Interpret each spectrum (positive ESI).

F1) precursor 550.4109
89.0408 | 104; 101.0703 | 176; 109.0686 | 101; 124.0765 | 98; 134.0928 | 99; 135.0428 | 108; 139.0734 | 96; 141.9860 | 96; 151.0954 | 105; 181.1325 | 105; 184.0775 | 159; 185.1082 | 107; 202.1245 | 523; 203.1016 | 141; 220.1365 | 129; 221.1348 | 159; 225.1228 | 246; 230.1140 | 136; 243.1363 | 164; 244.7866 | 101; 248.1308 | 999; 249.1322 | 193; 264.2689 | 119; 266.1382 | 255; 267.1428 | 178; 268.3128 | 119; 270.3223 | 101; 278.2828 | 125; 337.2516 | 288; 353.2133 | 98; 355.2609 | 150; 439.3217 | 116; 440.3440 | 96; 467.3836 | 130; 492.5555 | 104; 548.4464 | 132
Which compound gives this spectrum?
Small ions: 124.0765 C7H10NO+, 101.0703 C4H9N2O+. tR 10.0 min.

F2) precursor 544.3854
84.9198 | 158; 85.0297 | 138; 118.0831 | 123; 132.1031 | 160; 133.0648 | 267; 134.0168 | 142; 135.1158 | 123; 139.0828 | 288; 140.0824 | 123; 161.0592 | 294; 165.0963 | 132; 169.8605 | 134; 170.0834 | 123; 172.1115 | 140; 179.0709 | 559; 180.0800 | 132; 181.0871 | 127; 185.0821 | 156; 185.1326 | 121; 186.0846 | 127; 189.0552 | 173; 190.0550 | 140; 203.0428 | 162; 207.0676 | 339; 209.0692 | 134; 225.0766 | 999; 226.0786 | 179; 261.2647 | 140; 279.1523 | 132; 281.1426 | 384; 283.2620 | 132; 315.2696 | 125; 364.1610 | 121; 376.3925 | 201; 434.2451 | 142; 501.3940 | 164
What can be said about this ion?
Small ions: 172.1115 C12H14N+. tR 9.5 min.

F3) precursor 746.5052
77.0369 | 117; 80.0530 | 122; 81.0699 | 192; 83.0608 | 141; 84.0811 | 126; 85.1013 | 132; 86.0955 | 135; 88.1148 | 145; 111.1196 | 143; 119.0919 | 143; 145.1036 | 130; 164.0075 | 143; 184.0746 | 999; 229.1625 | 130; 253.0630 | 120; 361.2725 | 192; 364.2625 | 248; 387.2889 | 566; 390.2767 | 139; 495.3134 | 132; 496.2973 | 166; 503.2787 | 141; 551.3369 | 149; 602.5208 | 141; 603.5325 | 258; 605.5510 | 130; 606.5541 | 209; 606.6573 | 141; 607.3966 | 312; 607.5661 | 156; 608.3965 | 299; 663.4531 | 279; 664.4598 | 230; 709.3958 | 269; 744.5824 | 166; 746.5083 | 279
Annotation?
Small ions: 86.0955 C5H12N+, 85.1013 C6H13+, 84.0811 C5H10N+, 83.0608 C4H7N2+, 81.0699 C6H9+. tR 10.7 min.

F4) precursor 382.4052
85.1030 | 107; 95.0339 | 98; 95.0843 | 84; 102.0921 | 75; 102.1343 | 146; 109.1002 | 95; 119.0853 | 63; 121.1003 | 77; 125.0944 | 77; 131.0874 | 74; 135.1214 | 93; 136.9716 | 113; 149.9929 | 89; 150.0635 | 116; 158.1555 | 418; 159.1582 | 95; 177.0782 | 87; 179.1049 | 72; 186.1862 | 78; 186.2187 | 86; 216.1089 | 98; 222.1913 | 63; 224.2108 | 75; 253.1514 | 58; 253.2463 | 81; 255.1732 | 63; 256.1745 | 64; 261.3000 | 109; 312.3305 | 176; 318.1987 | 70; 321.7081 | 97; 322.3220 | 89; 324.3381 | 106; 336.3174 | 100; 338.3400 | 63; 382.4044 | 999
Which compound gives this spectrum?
Best ion formula, uncertain: C25H52NO+. This scan alone may not settle the call. Much of the strong signal is not assigned to this ion. tR 11.3 min.

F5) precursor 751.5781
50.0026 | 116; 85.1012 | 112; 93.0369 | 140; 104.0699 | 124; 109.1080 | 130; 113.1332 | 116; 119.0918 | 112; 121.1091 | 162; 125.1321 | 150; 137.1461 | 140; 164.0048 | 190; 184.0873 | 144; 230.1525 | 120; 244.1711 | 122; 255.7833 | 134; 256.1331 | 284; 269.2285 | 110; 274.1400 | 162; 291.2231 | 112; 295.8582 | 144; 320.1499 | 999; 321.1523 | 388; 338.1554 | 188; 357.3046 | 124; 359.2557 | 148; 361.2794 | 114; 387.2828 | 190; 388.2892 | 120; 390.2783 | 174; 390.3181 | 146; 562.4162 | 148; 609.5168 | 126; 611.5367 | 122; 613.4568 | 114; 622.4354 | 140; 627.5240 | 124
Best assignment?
Small ions: 125.1321 C9H17+, 113.1332 C8H17+, 104.0699 C4H10NO2+, 85.1012 C6H13+. tR 12.0 min.

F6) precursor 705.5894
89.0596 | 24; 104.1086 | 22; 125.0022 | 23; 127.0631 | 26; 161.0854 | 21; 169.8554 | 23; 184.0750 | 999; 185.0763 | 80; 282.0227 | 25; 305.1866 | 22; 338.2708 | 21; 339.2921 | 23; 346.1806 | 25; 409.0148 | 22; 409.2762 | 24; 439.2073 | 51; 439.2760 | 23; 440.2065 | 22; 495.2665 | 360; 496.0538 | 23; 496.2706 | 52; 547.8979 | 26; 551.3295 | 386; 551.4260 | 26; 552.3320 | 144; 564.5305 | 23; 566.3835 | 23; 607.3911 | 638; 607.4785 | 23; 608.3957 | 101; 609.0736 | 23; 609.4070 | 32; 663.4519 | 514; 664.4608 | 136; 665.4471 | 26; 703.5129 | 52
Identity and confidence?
Likely formula C39H81N2O6P ([M+H]+, ion C39H82N2O6P+). Much of the strong signal is not assigned to this ion. tR 10.7 min.

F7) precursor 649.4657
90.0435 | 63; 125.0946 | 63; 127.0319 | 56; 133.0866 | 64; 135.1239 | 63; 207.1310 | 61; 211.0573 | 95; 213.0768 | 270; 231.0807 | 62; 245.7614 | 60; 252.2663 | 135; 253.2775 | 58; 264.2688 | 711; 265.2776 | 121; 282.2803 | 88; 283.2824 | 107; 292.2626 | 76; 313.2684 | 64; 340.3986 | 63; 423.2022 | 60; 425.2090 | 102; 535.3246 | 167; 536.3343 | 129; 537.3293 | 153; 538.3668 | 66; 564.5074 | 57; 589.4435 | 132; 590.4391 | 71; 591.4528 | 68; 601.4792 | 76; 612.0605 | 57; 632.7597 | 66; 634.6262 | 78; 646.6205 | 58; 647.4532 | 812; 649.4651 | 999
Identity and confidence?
Neutral losses: C2H4O2 to 589.4435. Small ions: 133.0866 C6H13O3+. tR 11.5 min.

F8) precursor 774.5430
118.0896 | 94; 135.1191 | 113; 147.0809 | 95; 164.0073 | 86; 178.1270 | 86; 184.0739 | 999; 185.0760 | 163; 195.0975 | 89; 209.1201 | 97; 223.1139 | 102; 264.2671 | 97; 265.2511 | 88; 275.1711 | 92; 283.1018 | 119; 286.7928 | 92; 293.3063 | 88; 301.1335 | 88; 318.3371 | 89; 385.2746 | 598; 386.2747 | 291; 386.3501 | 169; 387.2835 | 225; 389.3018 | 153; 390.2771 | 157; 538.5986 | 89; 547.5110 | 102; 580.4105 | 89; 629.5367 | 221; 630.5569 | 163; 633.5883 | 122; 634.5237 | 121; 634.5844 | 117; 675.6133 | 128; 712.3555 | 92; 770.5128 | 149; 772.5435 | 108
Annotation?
Best ion formula, uncertain: C43H78NNaO7P+. This ion alone may not settle the call. (p = 0.83). tR 9.3 min.
Assigned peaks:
  147.0809 C10H11O+
  164.0073 C2H8NNaO4P+
  385.2746 C25H37O3+
  389.3018 C23H42NaO3+

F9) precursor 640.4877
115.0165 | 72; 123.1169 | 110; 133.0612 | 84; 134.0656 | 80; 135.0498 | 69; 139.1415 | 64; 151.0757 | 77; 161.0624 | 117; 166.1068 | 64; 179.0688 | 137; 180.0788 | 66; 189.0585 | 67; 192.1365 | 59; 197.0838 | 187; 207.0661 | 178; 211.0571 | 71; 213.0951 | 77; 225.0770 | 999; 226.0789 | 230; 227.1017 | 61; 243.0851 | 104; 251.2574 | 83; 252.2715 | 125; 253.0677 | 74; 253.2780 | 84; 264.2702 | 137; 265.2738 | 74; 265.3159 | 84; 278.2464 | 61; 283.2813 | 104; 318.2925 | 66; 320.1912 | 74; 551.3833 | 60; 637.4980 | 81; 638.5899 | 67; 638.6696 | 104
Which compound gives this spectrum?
Small ions: 123.1169 C9H15+. tR 11.8 min.

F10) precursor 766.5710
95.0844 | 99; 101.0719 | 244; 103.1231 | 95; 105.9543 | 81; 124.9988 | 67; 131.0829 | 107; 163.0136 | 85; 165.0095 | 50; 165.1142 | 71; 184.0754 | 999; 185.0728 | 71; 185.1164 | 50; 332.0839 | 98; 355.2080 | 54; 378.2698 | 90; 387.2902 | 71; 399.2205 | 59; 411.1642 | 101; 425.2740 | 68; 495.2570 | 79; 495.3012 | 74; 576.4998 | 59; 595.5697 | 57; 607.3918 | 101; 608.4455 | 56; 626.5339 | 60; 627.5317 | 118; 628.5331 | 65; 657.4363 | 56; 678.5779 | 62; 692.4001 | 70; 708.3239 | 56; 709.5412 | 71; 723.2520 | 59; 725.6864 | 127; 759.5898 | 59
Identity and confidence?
Best ion formula, uncertain: C44H81NO7P+. Class: Glycerophospholipids. (p = 0.75). tR 11.0 min.
Assigned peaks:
  95.0844 C7H11+
  124.9988 C2H6O4P+
  184.0754 C12H10NO+
  185.1164 C10H17O3+
  387.2902 C25H39O3+
  576.4998 C36H66NO4+
  608.4455 C35H63NO5P+
  627.5317 C41H71O4+

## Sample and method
Species named by the depositors: Pseudomonas aeruginosa group
Instrument: maXis
Material: sputum (uncultured)
Health: cystic fibrosis
Study: WinCF pH Experiments
Accession: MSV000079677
